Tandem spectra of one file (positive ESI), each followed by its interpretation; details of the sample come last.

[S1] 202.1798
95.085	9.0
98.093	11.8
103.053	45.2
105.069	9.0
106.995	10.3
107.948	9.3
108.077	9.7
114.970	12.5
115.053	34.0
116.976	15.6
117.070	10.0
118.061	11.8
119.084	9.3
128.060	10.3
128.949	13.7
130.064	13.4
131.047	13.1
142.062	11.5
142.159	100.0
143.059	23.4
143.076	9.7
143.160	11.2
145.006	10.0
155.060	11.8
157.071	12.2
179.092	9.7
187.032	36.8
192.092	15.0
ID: Ion formula probably C11H24NO2+. Some main peaks are unassigned, so the spectrum may be mixed. tR 6.3 min.

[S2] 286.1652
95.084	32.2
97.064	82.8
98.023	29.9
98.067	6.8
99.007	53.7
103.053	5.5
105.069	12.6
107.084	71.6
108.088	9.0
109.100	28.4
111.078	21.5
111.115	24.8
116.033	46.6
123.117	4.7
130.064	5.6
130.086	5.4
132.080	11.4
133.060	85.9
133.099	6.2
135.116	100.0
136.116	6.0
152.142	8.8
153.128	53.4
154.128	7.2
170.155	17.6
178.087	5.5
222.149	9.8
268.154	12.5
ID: Mass differences fit H2O to 268.154. Fragments with one fitting formula: 170.155 C10H20NO+, 116.033 C4H6NO3+, 111.115 C8H15+. Formula: undetermined. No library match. tR 6.4 min.

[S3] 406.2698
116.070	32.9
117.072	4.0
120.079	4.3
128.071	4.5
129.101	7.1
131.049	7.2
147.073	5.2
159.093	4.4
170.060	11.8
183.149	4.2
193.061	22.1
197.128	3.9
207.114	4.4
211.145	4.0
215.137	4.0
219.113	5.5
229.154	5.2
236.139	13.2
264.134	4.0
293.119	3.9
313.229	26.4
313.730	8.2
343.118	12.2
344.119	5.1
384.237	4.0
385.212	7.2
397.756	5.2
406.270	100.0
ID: Fragments with one fitting formula: 116.070 C5H10NO2+. Candidate ion formulas, none certain: C19H40N3O4S+ (score 0.08, explains 73%). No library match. tR 6.2 min.

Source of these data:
Species: Photorhabdus or Xenorhabdus
Acquired on: impact
Preparation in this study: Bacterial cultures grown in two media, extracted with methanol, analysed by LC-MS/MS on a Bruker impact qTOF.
Extract: methanol
Method: Bruker impact qTOF LC-MS/MS
Material: bacterial culture extract
Title: PhotoXeno Thai screen
